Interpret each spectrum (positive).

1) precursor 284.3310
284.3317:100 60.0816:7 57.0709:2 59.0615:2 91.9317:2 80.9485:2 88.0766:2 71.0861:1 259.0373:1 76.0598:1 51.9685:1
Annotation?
The ion is C19H42N+. This scan alone may not settle the call. tR 3.9 min.

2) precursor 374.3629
374.3633:100[C22H48NO3+ precursor] 312.3265:36[C20H42NO+ (loss of C2H6O2)] 88.0764:15[C4H10NO+] 102.0920:9[C5H12NO+] 70.0659:7[C4H8N+] 313.3299:4 57.0708:2[C4H9+] 356.3534:2[C22H46NO2+ (loss of H2O)] 71.0861:2[C5H11+] 268.2996:1 91.9293:1
Which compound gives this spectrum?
[M+H]+ of C22H47NO3; a weak lead is 2-[hexadecyl-[2-(2-hydroxyethoxy)ethyl]amino]ethanol, CCCCCCCCCCCCCCCCN(CCO)CCOCCO or something close to it. Estimated probability 0.62. tR 3.9 min.
Ranked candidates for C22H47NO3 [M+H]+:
62% 2-[hexadecyl-[2-(2-hydroxyethoxy)ethyl]amino]ethanol, CCCCCCCCCCCCCCCCN(CCO)CCOCCO
38% other

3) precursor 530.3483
133.1015:100[C10H13+] 119.0860:23[C9H11+] 189.1124:23[C9H17O4+] 149.0964:22[C10H13O+] 485.2906:19[C29H41O6+ (loss of C2H7N)] 171.1019:17[C9H15O3+] 91.0549:15[C7H7+] 337.2015:9[C19H29O5+] 85.0656:9[C5H9O+] 57.0709:8[C4H9+] 127.0757:7[C7H11O2+] 153.0909:7[C9H13O2+] 530.3465:6[C31H48NO6+ precursor] 111.0810:5[C7H11O+] 79.0550:5[C6H7+] 85.0292:5[C4H5O2+] 147.0807:4[C10H11O+] 91.9302:4 134.1052:4 69.0707:4 81.0708:4 109.0653:4 69.0344:3 125.0966:3 105.0702:3
What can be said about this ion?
Ion C31H48NO6+, likely [M+NH4]+ of C31H44O6; structure open. Likely class: Benzene and substituted derivatives. Estimated probability 0.89. tR 3.9 min.

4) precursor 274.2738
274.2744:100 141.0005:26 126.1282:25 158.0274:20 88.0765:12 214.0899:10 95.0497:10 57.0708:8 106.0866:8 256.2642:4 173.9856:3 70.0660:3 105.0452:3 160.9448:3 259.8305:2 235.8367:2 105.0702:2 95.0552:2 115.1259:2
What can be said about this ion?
The ion is C16H36NO2+. tR 3.9 min.

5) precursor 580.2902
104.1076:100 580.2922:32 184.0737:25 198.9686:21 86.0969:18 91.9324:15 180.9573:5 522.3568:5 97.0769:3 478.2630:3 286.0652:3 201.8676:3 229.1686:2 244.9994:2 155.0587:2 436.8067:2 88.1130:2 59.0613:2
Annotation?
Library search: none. Formula: undetermined. Fragments with one fitting formula: 104.1076 C5H14NO+, 86.0969 C5H12N+. tR 3.9 min.

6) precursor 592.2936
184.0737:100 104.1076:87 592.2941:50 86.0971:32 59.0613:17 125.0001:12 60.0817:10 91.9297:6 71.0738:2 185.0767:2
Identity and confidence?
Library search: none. Formula: undetermined. Fragments with one fitting formula: 104.1076 C5H14NO+, 86.0971 C5H12N+, 60.0817 C3H10N+, 59.0613 C2H7N2+. tR 3.9 min.

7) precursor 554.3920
184.0736:100 104.1076:82[C5H14NO+] 496.3405:67[C24H51NO7P+ (loss of C2H6N2)] 86.0971:20[C5H12N+] 478.3305:9[C24H49NO6P+ (loss of C2H8N2O)] 124.9999:8 497.3439:7 60.0817:5[C3H10N+] 91.9322:5 185.0769:3 73.0292:3
What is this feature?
Ion C26H57N3O7P+, likely [M+NH4]+ of C26H53N2O7P; structure open. Estimated probability 0.72. tR 3.9 min.

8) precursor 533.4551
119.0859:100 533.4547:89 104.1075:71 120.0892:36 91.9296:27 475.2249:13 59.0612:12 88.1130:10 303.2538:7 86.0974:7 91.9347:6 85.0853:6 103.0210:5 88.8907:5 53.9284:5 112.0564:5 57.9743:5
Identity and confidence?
The ion is C32H62NaO4+. Another ion of the same compound would help confirm this. tR 3.9 min.

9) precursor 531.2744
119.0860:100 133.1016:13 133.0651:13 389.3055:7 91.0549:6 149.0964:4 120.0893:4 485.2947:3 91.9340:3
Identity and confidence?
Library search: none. Ranked ion formulas (unconfirmed): C25H43N2O8S+ 0.08. Fragments with one fitting formula: 133.1016 C10H13+, 119.0860 C9H11+, 91.0549 C7H7+. tR 3.9 min.

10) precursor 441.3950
59.0613:100 71.0864:36[C5H11+] 57.0709:32[C4H9+] 129.0556:31[C6H9O3+] 111.0450:31[C6H7O2+] 91.9317:29 101.0607:29[C5H9O2+] 147.0657:28[C6H11O4+] 85.1023:20[C6H13+] 88.1130:20 311.3848:6 408.4660:5 370.4467:5 115.0769:5[C6H11O2+] 160.8289:5 168.0273:5 148.1009:5 115.8960:5 95.0869:4[C7H11+]
What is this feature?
Ion C27H53O4+, likely [M+H]+ of C27H52O4; structure open. Likely class: Fatty Acyls. Estimated probability 0.88. tR 4.0 min.
Ranked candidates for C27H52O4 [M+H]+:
14% CCCCCCCCCCCCCOC(=O)CCCCC(=O)OCCCCCCCC (in silico)
86% other

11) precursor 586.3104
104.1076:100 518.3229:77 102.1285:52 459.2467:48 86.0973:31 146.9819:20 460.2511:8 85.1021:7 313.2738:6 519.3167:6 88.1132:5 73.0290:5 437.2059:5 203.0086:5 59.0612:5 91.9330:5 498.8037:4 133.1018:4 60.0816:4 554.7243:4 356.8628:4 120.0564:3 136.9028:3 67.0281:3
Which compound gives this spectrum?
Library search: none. Formula: undetermined. Fragments with one fitting formula: 104.1076 C5H14NO+, 102.1285 C6H16N+, 88.1132 C5H14N+, 86.0973 C5H12N+, 85.1021 C6H13+, 73.0290 C3H5O2+. tR 4.0 min.

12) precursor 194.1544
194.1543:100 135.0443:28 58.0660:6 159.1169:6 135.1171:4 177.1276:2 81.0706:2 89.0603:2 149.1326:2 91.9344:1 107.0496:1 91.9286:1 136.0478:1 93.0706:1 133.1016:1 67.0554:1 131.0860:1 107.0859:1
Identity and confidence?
Ion C12H20NO+, likely [M+H]+ of C12H19NO; structure open. tR 4.0 min.

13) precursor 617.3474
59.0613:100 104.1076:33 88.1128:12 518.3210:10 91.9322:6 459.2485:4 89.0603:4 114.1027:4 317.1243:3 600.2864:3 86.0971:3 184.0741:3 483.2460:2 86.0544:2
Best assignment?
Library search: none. Formula: undetermined. Fragments with one fitting formula: 104.1076 C5H14NO+, 88.1128 C5H14N+, 59.0613 C2H7N2+. tR 4.0 min.

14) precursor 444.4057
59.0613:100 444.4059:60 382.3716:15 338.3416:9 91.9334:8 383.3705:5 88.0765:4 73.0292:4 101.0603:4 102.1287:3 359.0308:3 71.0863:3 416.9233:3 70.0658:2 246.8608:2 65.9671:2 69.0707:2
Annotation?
Ion formula probably C26H54NO4+. This spectrum alone may not be enough to confirm it. Much of the strong signal is not assigned to this ion. tR 4.1 min.

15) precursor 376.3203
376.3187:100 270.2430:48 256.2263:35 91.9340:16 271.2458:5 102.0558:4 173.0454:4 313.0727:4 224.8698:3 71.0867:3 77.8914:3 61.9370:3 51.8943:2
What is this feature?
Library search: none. Formula: undetermined. Fragments with one fitting formula: 102.0558 C4H8NO2+, 71.0867 C5H11+. tR 4.1 min.

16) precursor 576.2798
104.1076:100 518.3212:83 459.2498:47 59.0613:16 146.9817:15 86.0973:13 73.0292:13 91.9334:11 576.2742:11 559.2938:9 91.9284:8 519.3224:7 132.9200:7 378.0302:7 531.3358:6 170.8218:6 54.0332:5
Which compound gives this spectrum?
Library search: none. Formula: undetermined. Fragments with one fitting formula: 104.1076 C5H14NO+, 86.0973 C5H12N+, 73.0292 C3H5O2+, 59.0613 C2H7N2+. tR 4.1 min.

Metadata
Source: Homo sapiens
Acquired on: Q-Exactive
Preparation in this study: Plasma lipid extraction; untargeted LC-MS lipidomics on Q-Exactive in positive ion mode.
Material: plasma
Clinical group: early-stage lung cancer
Method: positive mode LC-MS, Q-Exactive
Data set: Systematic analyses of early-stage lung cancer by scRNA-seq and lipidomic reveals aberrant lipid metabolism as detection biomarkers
